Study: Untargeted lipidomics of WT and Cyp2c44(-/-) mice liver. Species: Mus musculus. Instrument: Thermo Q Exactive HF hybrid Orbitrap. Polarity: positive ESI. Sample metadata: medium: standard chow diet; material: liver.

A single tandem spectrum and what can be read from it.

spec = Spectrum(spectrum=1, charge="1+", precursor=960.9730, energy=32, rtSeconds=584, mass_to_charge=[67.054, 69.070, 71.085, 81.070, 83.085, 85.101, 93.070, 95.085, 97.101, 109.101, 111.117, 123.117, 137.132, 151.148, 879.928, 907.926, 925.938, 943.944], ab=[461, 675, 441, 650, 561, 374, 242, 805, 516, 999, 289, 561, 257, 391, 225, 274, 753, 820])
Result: Neutral losses: NH3 to 943.944, H2O + NH3 to 925.938. Fragments with one fitting formula: 151.148 C11H19+, 137.132 C10H17+, 111.117 C8H15+, 109.101 C8H13+, 97.101 C7H13+, 95.085 C7H11+, 93.070 C7H9+, 85.101 C6H13+, 83.085 C6H11+, 81.070 C6H9+, 71.085 C5H11+, 69.070 C5H9+, 67.054 C5H7+.
